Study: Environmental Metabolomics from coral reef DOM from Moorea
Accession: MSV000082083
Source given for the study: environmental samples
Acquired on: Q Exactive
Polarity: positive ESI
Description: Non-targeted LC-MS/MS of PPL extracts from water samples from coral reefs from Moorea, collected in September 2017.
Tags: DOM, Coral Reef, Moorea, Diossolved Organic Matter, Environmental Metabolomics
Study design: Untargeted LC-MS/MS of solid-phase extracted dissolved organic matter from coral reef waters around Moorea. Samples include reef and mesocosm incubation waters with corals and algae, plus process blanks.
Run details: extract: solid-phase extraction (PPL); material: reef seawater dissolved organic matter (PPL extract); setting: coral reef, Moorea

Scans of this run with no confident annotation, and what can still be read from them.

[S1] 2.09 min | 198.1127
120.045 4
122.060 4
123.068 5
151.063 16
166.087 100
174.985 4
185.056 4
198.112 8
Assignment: Small ions: 166.087 C9H12NO2+. No confident formula. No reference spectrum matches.

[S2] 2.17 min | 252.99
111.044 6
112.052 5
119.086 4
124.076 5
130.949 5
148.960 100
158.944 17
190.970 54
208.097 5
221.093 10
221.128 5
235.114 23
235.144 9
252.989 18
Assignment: No confident formula. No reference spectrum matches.

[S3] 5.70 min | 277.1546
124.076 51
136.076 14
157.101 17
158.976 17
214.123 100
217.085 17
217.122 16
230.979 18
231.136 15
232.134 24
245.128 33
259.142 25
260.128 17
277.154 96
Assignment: Small ions: 157.101 C12H13+, 136.076 C8H10NO+, 124.076 C7H10NO+. No confident formula. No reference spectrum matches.

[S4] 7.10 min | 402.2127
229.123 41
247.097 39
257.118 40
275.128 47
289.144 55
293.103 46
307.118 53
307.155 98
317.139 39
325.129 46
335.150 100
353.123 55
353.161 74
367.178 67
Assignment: No confident formula. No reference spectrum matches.

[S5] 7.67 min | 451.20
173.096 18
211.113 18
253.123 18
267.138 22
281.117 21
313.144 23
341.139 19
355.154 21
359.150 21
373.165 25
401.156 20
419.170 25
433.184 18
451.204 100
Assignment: Likely calcium adduct ion: CaC17H36N4O5Cl+.

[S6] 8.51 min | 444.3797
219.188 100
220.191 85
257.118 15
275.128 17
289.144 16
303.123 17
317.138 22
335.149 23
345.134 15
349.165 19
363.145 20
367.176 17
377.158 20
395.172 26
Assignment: No confident formula. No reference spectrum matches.

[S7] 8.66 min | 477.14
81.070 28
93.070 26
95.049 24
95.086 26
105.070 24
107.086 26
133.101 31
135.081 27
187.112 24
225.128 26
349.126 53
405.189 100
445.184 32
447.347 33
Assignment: Small ions: 135.081 C9H11O+, 133.101 C10H13+, 107.086 C8H11+, 105.070 C8H9+, 95.086 C7H11+, 95.049 C6H7O+, 93.070 C7H9+, 81.070 C6H9+. No confident formula. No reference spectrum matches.

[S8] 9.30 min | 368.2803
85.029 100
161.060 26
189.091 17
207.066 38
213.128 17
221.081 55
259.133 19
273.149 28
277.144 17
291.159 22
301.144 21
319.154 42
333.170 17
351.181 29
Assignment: Small ions: 85.029 C4H5O2+. No confident formula. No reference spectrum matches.

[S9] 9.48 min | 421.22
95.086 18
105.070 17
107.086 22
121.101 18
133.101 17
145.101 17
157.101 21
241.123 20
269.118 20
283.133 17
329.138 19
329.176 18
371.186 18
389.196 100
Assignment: Small ions: 157.101 C12H13+, 145.101 C11H13+, 133.101 C10H13+, 121.101 C9H13+, 107.086 C8H11+, 105.070 C8H9+, 95.086 C7H11+. No confident formula. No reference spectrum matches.

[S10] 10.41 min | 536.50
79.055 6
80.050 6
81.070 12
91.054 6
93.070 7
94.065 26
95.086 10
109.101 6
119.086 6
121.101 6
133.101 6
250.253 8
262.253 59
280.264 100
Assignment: Small ions: 133.101 C10H13+, 121.101 C9H13+, 119.086 C9H11+, 109.101 C8H13+, 95.086 C7H11+, 94.065 C6H8N+, 93.070 C7H9+, 91.054 C7H7+, 81.070 C6H9+, 80.050 C5H6N+, 79.055 C6H7+. No confident formula. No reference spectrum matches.

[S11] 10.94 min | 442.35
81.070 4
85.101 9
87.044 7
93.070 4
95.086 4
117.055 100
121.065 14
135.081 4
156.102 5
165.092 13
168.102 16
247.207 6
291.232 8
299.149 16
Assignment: Small ions: 168.102 C9H14NO2+, 165.092 C10H13O2+, 156.102 C8H14NO2+, 121.065 C8H9O+, 117.055 C5H9O3+, 87.044 C4H7O2+, 85.101 C6H13+. No confident formula. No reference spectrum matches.

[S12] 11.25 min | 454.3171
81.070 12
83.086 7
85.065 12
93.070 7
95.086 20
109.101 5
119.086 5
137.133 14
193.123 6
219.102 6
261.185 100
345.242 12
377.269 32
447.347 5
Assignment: Small ions: 137.133 C10H17+, 119.086 C9H11+, 109.101 C8H13+, 95.086 C7H11+, 93.070 C7H9+, 85.065 C5H9O+, 83.086 C6H11+, 81.070 C6H9+. No confident formula. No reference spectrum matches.

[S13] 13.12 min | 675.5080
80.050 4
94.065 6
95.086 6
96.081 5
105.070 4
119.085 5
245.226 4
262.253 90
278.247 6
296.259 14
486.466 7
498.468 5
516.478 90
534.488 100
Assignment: Small ions: 119.085 C9H11+, 96.081 C6H10N+, 95.086 C7H11+, 94.065 C6H8N+. No confident formula. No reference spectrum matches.
